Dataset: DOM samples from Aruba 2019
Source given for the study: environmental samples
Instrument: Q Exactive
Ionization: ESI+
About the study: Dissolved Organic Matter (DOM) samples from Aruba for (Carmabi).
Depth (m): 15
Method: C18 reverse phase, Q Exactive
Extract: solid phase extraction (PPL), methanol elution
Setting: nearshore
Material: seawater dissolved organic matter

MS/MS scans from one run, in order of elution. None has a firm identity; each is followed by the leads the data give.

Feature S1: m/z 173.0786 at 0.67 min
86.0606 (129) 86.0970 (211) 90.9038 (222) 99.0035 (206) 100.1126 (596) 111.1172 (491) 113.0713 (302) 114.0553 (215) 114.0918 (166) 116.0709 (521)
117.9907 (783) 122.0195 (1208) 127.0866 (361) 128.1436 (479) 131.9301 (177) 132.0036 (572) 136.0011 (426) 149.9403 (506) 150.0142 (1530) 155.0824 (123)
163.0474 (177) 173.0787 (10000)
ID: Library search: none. No confident formula. Small ions: 127.0866 C6H11N2O+, 116.0709 C5H10NO2+, 114.0553 C5H8NO2+, 113.0713 C5H9N2O+.

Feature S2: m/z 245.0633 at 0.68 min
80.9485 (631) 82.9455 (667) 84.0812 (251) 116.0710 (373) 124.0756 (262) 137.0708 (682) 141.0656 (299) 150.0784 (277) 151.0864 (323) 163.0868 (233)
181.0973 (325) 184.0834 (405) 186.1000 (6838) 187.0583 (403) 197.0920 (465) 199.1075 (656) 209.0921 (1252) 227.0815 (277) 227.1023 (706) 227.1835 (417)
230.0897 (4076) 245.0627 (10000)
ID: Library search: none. No confident formula. Small ions: 137.0708 C7H9N2O+.

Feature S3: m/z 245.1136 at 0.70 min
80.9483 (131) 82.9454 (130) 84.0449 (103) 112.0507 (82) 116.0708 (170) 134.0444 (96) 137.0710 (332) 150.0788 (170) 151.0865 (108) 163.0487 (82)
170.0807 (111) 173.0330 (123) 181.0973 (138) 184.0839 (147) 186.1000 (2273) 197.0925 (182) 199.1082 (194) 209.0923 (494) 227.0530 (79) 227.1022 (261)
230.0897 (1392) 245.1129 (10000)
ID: [M+H]+ of C10H16N2O5, probably Palythine, COC1=C(NCC(=O)O)CC(O)(CO)CC1=N. Likely class: Carboxylic acids and derivatives. (p = 0.77).
Candidates for C10H16N2O5 [M+H]+, with the chance of each: Palythine, COC1=C(NCC(=O)O)CC(O)(CO)CC1=N (0.77); other (0.23)
Peaks: m/z 245.1129 C10H17N2O5+ (precursor); m/z 230.0897 C9H14N2O5+•; m/z 227.1022 C10H15N2O4+ (H2O lost); m/z 209.0923 C10H13N2O3+ (2 H2O lost); m/z 199.1082 C9H15N2O3+ (CH2O2 lost); m/z 197.0925 C9H13N2O3+ (CH4O2 lost); m/z 181.0973 C9H13N2O2+ (CH2O2 + H2O lost); m/z 170.0807 C8H12NO3+ (*C1=C(OC)C(=N)CC(O)(CO)C1); m/z 151.0865 C8H11N2O+ (C2H6O4 lost); m/z 137.0710 C7H9N2O+; m/z 134.0444 C4H8NO4+; m/z 116.0708 C5H10NO2+; m/z 84.0449 C4H6NO+

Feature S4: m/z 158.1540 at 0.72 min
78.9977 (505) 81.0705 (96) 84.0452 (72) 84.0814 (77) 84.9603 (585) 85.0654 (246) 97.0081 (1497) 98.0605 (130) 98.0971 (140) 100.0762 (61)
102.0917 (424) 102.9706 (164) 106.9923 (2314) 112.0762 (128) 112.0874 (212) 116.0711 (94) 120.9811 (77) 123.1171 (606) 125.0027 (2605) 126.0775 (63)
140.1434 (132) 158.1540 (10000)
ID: Ion formula probably C9H20NO+. This scan alone may not settle the call.

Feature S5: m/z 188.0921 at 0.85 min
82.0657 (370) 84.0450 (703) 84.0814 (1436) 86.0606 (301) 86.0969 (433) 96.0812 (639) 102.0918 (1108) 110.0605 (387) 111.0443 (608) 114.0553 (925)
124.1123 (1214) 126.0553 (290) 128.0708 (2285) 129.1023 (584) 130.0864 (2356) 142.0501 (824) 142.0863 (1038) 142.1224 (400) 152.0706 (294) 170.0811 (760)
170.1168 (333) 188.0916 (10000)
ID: Likely formula C8H13NO4 ([M+H]+, ion C8H14NO4+). (p = 0.77).
Peaks: m/z 188.0916 C8H14NO4+ (precursor); m/z 170.0811 C8H12NO3+ (H2O lost); m/z 152.0706 C8H10NO2+ (2 H2O lost); m/z 142.0863 C7H12NO2+ (CH2O2 lost); m/z 142.0501 C6H8NO3+ (C2H6O lost); m/z 130.0864 C6H12NO2+ (C2H2O2 lost); m/z 128.0708 C6H10NO2+ (C2H4O2 lost); m/z 126.0553 C6H8NO2+ (C2H6O2 lost); m/z 114.0553 C5H8NO2+ (C3H6O2 lost); m/z 111.0443 C6H7O2+ (C2H7NO2 lost); m/z 110.0605 C6H8NO+ (C2H6O3 lost); m/z 102.0918 C5H12NO+ (C3H2O3 lost); m/z 96.0812 C6H10N+ (C2H4O4 lost); m/z 86.0969 C5H12N+; m/z 86.0606 C4H8NO+; m/z 84.0814 C5H10N+; m/z 84.0450 C4H6NO+; m/z 82.0657 C5H8N+

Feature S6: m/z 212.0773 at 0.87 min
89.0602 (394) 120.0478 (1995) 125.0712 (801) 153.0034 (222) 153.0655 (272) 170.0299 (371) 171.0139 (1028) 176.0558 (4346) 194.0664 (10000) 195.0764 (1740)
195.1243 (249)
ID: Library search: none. No confident formula. Losses from the precursor: H2O to 194.0664, 2 H2O to 176.0558.

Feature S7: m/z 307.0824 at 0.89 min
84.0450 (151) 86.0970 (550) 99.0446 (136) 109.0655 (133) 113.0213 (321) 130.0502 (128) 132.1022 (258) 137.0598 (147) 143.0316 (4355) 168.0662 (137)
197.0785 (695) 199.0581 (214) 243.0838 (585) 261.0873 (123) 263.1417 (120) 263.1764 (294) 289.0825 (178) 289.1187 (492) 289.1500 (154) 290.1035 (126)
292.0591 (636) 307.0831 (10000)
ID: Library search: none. No confident formula. Small ions: 132.1022 C6H14NO2+, 86.0970 C5H12N+.

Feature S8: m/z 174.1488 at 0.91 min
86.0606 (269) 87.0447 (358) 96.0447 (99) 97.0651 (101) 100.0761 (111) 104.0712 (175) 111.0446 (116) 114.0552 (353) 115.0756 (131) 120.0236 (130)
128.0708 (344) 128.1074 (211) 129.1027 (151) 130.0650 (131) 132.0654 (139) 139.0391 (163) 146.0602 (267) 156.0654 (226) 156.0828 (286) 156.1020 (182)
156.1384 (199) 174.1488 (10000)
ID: Likely formula C9H19NO2 ([M+H]+, ion C9H20NO2+).
